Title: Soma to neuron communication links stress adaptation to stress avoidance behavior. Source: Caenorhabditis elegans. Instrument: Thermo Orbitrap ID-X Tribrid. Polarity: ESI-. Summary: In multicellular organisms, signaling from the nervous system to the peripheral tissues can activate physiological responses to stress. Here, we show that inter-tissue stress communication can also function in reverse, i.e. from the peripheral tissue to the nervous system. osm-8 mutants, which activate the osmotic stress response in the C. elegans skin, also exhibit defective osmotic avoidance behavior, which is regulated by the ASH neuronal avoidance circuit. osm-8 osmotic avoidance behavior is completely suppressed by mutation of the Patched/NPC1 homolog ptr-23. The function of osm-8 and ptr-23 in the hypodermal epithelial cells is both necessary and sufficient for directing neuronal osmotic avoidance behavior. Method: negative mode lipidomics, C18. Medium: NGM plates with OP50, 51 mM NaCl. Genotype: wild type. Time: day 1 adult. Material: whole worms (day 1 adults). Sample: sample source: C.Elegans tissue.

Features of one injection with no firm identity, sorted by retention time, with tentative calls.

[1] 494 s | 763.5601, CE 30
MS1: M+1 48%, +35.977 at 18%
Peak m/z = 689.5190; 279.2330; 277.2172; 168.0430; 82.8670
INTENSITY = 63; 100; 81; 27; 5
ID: Peaks explained: 279.2330 C18H31O2-, 277.2172 C18H29O2-, 168.0430 C4H11NO4P-. Tentatively the lipid SM 33:1;O3 (C38H77N2O7P, [M+CH3COO]-). (p = 0.65)

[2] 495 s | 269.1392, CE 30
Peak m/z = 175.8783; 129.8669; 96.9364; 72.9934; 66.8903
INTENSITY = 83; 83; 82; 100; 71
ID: Ion formula probably C14H21O5-. A better scan would help confirm this. The spectrum may be mixed.

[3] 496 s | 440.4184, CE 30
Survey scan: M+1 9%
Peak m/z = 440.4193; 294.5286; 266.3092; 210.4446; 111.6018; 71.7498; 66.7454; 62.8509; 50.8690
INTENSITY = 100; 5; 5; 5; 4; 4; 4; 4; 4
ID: Ion formula probably C28H55O3-. What was isolated is the M+1 isotope of that ion.

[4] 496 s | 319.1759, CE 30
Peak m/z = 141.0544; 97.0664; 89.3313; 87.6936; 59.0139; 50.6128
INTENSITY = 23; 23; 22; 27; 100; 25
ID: Fragments: 97.0664 C6H9O-, 59.0139 C2H3O2-. The ion is C15H27O7-. (p = 0.91) The spectrum may be mixed.

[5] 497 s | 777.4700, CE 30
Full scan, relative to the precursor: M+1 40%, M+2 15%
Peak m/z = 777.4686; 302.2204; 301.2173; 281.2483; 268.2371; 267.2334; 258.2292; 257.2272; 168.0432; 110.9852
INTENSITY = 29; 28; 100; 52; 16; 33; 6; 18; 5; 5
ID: Assigned ions: 301.2173 C20H29O2-, 281.2483 C18H33O2-, 267.2334 C17H31O2-, 257.2272 C19H29-, 110.9852 CH4O4P-. Ion formula probably C43H70O10P-.

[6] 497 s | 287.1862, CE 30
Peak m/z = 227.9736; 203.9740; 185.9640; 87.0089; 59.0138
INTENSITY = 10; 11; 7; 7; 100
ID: Ion formula probably C15H27O5-. Another ion of the same compound would help confirm this. (p = 0.76) The spectrum may be mixed.

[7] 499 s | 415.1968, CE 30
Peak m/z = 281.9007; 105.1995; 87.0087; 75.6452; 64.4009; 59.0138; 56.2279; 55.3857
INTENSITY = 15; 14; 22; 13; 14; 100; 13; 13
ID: Fragments: 87.0087 C3H3O3-, 59.0138 C2H3O2-. The ion is C20H31O9-. (p = 0.90) The spectrum may be mixed.

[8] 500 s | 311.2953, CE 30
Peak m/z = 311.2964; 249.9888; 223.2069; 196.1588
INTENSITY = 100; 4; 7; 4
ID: The ion is C20H39O2-. The spectrum may be mixed.

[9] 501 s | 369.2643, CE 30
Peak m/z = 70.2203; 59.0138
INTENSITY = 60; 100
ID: Ion formula probably C21H37O5-. A better scan would help confirm this. (p = 0.74) The spectrum may be mixed.

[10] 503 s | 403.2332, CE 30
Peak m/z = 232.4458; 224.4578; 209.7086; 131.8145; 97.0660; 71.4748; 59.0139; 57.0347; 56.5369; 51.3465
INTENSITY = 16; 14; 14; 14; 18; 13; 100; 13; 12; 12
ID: Fragments: 97.0660 C6H9O-, 59.0139 C2H3O2-. The ion is C20H35O8-. (p = 0.95) The spectrum may be mixed.

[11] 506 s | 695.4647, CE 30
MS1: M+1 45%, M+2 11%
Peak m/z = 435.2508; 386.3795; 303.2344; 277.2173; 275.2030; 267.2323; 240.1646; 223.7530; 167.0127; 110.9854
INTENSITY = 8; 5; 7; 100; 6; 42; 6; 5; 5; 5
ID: Peaks explained: 277.2173 C18H29O2-, 267.2323 C17H31O2-. Tentatively CCC=CCC=CCC=CCCCCCCCC(=O)OC(COC(=O)CCCCCCCC=CCCCCCCC)COP(=O)(O)OC or a related isomer (C39H69O8P, [M-H]-). Likely class: Glycerophospholipids. (p = 0.52).
Possible structures for C39H69O8P [M-H]- (probability): CCC=CCC=CCC=CCCCCCCCC(=O)OC(COC(=O)CCCCCCCC=CCCCCCCC)COP(=O)(O)OC (0.24); CCCCCC=CCC=CCC=CCCCCC(=O)OCC(COP(=O)(O)OC)OC(=O)CCCCCCCC=CCCCCCCC (in silico) (0.05); not listed (0.71)

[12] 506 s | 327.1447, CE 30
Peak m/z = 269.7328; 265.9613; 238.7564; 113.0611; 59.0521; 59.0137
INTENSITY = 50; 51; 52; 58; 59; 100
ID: Ion formula probably C16H23O7-. A better scan would help confirm this. The spectrum may be mixed.

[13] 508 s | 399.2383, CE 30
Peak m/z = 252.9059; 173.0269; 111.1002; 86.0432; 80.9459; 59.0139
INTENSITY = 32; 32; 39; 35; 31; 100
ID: Ion formula probably C21H35O7-. Some main peaks are unassigned, so the spectrum may be mixed. The spectrum may be mixed.

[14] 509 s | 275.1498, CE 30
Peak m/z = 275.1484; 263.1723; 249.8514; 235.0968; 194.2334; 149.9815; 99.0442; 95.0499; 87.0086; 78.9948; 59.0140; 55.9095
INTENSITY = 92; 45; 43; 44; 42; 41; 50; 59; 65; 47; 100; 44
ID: Fragment formulas: 99.0442 C5H7O2-, 95.0499 C6H7O-, 87.0086 C3H3O3-, 59.0140 C2H3O2-. Ion formula probably C13H23O6-. The spectrum may be mixed.

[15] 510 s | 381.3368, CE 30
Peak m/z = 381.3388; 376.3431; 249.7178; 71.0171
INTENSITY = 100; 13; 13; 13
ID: Ion formula probably C24H45O3-. A better scan would help confirm this. The spectrum may be mixed.

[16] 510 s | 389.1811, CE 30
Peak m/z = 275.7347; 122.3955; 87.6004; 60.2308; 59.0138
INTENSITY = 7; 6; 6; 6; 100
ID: The ion is C18H29O9-. A better scan would help confirm this. (p = 0.97) The spectrum may be mixed.

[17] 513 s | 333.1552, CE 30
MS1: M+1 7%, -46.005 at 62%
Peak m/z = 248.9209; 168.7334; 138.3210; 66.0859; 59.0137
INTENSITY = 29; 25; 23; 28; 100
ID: Ion formula probably C15H25O8-. Some main peaks are unassigned, so the spectrum may be mixed.

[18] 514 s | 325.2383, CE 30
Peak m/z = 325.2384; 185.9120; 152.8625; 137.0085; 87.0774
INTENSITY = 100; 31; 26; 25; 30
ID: The ion is C19H33O4-. A better scan would help confirm this. The spectrum may be mixed.

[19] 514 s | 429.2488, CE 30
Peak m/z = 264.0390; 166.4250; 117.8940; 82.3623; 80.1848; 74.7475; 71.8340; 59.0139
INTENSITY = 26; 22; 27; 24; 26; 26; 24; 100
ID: Ion formula probably C22H37O8-. Some main peaks are unassigned, so the spectrum may be mixed. The spectrum may be mixed.

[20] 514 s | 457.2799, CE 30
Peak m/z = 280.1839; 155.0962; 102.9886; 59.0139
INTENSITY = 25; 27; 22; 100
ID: Ion formula probably C24H41O8-. (p = 0.53) The spectrum may be mixed.

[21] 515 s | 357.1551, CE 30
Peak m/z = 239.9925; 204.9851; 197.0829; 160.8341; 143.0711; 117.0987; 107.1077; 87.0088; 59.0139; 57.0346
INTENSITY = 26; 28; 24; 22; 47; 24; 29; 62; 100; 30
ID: The ion is C17H25O8-. A better scan would help confirm this. (p = 0.93) The spectrum may be mixed.

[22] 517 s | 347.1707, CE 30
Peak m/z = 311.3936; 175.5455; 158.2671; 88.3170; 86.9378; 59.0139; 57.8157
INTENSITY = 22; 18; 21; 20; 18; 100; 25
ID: The ion is C16H27O8-. A better scan would help confirm this. Some main peaks are unassigned, so the spectrum may be mixed. The spectrum may be mixed.

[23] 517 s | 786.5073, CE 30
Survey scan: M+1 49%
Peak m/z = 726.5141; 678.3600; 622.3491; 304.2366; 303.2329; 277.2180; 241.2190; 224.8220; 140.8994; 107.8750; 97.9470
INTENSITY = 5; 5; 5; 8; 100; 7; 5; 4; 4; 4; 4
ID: Tentatively the lipid PE 40:8 (C45H74NO8P, [M-H]-). A better scan would help confirm this. (p = 0.67)

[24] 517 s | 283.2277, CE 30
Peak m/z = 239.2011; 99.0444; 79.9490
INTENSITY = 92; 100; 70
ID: Assigned ions: 239.2011 C15H27O2-, 99.0444 C5H7O2-. Ion formula probably C17H31O3-. (p = 0.80) The spectrum may be mixed.

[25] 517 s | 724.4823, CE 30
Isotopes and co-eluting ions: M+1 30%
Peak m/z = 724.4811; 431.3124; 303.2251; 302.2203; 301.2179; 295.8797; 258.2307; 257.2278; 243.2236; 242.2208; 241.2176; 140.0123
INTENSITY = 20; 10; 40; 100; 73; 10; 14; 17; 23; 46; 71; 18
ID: Ion formula probably C40H69NO8P-. What was isolated is the M+2 isotope of that ion. (p = 0.65)

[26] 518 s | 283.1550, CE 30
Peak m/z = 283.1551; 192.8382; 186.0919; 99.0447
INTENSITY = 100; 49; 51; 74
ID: Ion formula probably C15H23O5-. The spectrum may be mixed.

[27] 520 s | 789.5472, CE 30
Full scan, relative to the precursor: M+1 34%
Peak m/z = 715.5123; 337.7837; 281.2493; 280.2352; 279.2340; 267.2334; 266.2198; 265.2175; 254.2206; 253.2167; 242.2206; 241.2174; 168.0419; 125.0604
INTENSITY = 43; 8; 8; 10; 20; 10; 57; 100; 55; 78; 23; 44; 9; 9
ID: Lipid PC 32:2 (C40H76NO8P, [M+CH3COO]-); chains and positions are not fixed. What was isolated is the M+1 isotope of that ion. (p = 0.91)

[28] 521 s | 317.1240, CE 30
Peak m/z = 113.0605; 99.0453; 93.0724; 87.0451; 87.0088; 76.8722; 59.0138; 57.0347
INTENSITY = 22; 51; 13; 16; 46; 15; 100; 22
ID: Main product ions: 113.0605 C6H9O2-, 99.0453 C5H7O2-, 87.0451 C4H7O2-, 87.0088 C3H3O3-, 59.0138 C2H3O2-, 57.0347 C3H5O-. Ion formula probably C14H21O8-. (p = 0.57) The spectrum may be mixed.

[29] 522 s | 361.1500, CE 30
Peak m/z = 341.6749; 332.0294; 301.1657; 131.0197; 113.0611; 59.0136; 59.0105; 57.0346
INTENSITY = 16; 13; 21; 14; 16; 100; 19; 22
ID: The ion is C16H25O9-. A better scan would help confirm this. (p = 0.95) The spectrum may be mixed.
